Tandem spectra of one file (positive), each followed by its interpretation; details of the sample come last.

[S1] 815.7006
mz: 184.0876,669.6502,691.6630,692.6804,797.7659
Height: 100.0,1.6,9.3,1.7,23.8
label: C13H12O+•,-,-,-,-
-> Likely the lipid SM 42:1;O2 (C47H95N2O6P, [M+H]+). Eluted at 1444 s.

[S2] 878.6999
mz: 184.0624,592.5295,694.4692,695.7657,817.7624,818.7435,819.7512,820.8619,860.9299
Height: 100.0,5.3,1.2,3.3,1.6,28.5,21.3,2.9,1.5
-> Best ion formula, uncertain: C52H97NO7P+. A better scan would help confirm this. Much of the strong signal is not assigned to this ion. Eluted at 1446 s.

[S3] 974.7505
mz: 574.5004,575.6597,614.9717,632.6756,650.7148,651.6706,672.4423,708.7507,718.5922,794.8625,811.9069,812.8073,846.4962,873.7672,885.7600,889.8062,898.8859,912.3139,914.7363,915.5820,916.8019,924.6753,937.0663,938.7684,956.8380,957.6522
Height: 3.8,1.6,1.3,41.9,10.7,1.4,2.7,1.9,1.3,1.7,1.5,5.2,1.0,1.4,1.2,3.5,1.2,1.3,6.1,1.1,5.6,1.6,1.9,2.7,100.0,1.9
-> Best ion formula, uncertain: C54H104NO13+. A better scan would help confirm this. Much of the strong signal is not assigned to this ion. Eluted at 1447 s.

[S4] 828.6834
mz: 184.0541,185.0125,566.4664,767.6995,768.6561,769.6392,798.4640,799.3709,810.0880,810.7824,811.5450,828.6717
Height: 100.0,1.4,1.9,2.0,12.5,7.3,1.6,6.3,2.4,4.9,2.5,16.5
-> Best ion formula, uncertain: C48H95NO7P+. A better scan would help confirm this. Much of the strong signal is not assigned to this ion. Eluted at 1453 s.

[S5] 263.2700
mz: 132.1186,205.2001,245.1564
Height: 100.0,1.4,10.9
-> Best ion formula, uncertain: C14H35N2O2+. A better scan would help confirm this. Much of the strong signal is not assigned to this ion. Eluted at 1453 s.

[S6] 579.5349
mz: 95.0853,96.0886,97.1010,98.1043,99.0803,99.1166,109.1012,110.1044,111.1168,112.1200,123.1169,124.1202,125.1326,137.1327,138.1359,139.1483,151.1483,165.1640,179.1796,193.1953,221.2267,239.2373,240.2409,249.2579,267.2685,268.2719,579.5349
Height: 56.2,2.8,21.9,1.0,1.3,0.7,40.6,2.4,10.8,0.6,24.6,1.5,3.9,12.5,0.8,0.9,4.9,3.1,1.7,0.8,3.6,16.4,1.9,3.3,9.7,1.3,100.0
label: C7H11+,-,C7H13+,-,-,-,C8H13+,-,C8H15+,-,C9H15+,-,C9H17+,C10H17+,-,-,C11H19+,C12H21+,-,-,C16H29+,C16H31O+,-,C18H33+,C18H35O+,-,C37H71O4+ (precursor)
-> Best ion formula, uncertain: C37H71O4+. Eluted at 1454 s.

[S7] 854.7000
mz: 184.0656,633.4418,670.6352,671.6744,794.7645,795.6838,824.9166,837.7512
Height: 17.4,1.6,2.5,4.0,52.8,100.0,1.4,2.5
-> Best ion formula, uncertain: C50H97NO7P+. A better scan would help confirm this. Eluted at 1456 s.

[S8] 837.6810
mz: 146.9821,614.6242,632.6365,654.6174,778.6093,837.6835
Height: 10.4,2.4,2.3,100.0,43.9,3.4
label: C2H5NaO4P+,-,-,-,C44H86NNaO6P+ (loss of C3H9N),C47H95N2NaO6P+ (precursor)
-> Likely the lipid SM 42:1;O2 (C47H95N2O6P, [M+Na]+). Eluted at 1457 s.

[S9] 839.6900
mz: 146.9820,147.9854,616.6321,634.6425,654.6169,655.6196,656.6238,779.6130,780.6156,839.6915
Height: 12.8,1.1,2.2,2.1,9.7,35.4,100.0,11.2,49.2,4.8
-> Best ion formula, uncertain: C47H95N2NaO6P+. The selected precursor is its M+2 isotope peak. Eluted at 1460 s.

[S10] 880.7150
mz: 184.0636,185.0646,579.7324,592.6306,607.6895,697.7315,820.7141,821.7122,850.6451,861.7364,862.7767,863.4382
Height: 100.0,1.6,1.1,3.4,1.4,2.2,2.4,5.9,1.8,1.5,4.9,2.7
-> Best ion formula, uncertain: C52H99NO7P+. A better scan would help confirm this. Eluted at 1462 s.

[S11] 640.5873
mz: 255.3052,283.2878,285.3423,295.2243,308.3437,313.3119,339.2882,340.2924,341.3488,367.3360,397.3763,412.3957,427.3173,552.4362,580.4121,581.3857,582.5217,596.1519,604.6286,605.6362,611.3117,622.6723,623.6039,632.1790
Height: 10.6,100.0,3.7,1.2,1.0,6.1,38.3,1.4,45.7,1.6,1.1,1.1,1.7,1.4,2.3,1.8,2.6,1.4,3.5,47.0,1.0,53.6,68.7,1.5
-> Best ion formula, uncertain: C39H78NO5+. Eluted at 1464 s.

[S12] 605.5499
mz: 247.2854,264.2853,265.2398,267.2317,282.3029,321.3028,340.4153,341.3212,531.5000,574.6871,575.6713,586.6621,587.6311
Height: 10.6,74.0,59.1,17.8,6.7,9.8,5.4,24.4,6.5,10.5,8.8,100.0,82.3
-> Best ion formula, uncertain: C39H73O4+. A better scan would help confirm this. Eluted at 1465 s.

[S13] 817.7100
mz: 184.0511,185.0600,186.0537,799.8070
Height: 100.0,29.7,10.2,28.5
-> Best ion formula, uncertain: C47H98N2O6P+. A better scan would help confirm this. Eluted at 1466 s.

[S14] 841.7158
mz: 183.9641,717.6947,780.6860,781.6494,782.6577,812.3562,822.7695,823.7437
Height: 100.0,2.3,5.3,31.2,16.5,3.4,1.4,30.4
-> Composition C49H98N2O6P+; not identified further. A better scan would help confirm this. Much of the strong signal is not assigned to this ion. Eluted at 1467 s.

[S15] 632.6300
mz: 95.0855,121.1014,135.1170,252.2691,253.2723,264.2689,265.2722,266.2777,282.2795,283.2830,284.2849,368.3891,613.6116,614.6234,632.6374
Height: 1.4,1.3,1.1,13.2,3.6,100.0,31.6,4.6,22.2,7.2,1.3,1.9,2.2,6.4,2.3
label: -,-,-,C17H34N+,-,C18H34N+,-,-,C18H36NO+,-,-,-,-,C42H80NO+ (loss of H2O),C42H82NO2+ (precursor)
-> Likely the lipid Cer 42:1;O2 (C42H83NO3, [M+H-H2O]+). Eluted at 1471 s.

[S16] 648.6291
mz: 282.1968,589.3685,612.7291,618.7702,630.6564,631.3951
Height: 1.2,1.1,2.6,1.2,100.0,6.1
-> Composition C42H82NO3+; not identified further. A better scan would help confirm this. Much of the strong signal is not assigned to this ion. Eluted at 1472 s.

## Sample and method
Acquired on: LTQ Velos ETD
Study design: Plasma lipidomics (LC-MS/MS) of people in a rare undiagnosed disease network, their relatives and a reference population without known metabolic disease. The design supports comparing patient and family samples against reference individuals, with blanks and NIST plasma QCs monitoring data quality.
Method: LC-MS/MS lipidomics positive mode
Run type: pooled QC
Dataset: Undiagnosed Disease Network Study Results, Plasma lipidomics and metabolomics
